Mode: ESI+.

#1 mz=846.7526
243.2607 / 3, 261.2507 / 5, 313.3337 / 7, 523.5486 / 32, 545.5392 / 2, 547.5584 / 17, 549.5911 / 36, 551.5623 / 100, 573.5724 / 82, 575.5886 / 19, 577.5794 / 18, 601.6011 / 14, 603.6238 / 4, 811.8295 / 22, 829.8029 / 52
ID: Tentative composition C53H100NO6+. This scan alone may not settle the call. It comes off at 27.3 min.

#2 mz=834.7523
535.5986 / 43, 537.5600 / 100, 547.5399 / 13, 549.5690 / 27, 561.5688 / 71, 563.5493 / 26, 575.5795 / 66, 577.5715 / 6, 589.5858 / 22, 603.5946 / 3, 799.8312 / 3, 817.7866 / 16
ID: Tentative composition C52H100NO6+. This scan alone may not settle the call. It comes off at 27.3 min.

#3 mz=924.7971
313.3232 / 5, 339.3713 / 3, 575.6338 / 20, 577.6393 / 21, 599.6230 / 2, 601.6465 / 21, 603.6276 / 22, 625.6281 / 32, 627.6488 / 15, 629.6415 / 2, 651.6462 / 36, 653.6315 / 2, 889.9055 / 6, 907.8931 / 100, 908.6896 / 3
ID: Tentative composition C59H106NO6+. It comes off at 27.3 min.

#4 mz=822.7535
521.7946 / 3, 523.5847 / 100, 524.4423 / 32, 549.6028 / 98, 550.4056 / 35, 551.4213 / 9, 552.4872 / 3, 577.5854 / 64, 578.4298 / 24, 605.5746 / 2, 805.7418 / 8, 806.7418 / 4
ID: Tentative composition C51H100NO6+. It comes off at 27.4 min.

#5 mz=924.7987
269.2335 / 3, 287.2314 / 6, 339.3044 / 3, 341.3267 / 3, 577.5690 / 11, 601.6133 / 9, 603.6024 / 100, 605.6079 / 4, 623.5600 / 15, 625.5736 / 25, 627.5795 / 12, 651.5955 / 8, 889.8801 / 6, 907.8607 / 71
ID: Tentative composition C59H106NO6+. It comes off at 27.4 min.

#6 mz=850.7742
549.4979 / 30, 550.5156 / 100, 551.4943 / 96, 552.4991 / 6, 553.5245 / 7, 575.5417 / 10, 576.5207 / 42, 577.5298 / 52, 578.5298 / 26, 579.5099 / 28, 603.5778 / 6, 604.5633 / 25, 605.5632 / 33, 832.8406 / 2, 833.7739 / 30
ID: Tentative composition C53H102NO6+. What was isolated is the M+2 isotope of that ion. It comes off at 27.4 min.

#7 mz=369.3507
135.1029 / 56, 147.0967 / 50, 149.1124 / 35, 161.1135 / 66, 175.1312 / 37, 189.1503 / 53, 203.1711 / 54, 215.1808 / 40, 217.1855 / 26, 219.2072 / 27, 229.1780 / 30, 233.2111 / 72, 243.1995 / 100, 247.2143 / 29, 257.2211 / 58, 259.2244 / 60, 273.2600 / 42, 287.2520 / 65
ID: Ion formula C27H45+; adduct and structure open. This scan alone may not settle the call. Much of the strong signal is not assigned to this ion. It comes off at 27.5 min.

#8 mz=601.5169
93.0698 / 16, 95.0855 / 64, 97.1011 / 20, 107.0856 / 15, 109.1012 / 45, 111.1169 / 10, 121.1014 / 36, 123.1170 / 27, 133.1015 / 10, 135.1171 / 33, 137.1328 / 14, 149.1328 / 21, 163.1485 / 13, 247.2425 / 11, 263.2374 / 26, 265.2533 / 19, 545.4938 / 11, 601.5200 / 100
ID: C39H69O4+; most likely C39H70O5 as [M+H-H2O]+. No structure assigned. (p = 0.85). It comes off at 27.5 min.
Fragment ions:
93.0698 C7H9+
95.0855 C7H11+
97.1011 C7H13+
107.0856 C8H11+
109.1012 C8H13+
111.1169 C8H15+
121.1014 C9H13+
123.1170 C9H15+
133.1015 C10H13+
135.1171 C10H15+
137.1328 C10H17+
149.1328 C11H17+
163.1485 C12H19+
247.2425 C18H31+
263.2374 C18H31O+
265.2533 C18H33O+
545.4938 C36H65O3+
601.5200 C39H69O4+ (precursor)

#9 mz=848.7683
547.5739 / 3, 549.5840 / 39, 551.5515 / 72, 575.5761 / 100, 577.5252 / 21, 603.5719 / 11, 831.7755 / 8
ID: Tentative composition C53H102NO6+. This scan alone may not settle the call. (p = 0.84). It comes off at 27.6 min.
Fragment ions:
575.5761 C39H75O2+
603.5719 C40H75O3+

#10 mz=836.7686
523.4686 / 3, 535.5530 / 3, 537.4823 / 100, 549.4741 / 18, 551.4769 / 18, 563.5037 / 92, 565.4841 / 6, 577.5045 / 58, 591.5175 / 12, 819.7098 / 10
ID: Ion formula C52H102NO6+; adduct and structure open. Likely class: Glycerolipids. (p = 0.98). It comes off at 27.7 min.
Fragment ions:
549.4741 C34H63NO4+•
563.5037 C36H67O4+
565.4841 C35H65O5+
577.5045 C36H67NO4+•

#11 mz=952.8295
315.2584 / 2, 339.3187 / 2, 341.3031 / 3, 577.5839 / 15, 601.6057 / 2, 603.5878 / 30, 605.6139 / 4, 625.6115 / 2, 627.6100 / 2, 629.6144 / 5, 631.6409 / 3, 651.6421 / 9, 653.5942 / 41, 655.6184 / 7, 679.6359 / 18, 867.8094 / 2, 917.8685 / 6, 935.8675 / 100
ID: Ion formula C61H110NO6+; adduct and structure open. This scan alone may not settle the call. It comes off at 27.7 min.

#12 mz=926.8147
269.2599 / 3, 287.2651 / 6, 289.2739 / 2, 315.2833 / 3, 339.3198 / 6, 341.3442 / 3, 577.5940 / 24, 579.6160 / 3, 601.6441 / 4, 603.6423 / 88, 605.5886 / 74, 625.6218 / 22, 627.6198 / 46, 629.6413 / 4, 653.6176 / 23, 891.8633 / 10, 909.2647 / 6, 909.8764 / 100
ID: Tentative composition C59H108NO6+. It comes off at 27.8 min.

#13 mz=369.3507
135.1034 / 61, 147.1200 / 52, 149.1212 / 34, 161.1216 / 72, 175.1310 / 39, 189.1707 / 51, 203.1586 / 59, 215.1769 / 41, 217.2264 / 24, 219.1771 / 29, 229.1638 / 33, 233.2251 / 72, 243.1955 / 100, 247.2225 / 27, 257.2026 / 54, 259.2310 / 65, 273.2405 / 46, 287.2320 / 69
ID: Tentative composition C27H45+. This scan alone may not settle the call. Much of the strong signal is not assigned to this ion. It comes off at 27.8 min.

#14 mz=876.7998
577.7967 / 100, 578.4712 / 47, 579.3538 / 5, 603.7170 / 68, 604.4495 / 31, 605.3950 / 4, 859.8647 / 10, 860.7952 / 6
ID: Tentative composition C55H106NO6+. Much of the strong signal is not assigned to this ion. It comes off at 27.8 min.

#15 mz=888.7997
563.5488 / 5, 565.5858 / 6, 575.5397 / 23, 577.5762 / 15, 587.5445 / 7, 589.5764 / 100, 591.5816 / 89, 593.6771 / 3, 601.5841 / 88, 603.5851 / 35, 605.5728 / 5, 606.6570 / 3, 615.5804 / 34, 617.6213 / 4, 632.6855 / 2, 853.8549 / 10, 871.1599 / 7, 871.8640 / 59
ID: Tentative composition C56H106NO6+. It comes off at 27.8 min.

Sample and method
Organism or sample type: Homo sapiens
Instrument: LTQ Velos ETD
Clinical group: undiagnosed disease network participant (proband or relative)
Material: blood plasma
Method: LC-MS/MS lipidomics positive mode
Project: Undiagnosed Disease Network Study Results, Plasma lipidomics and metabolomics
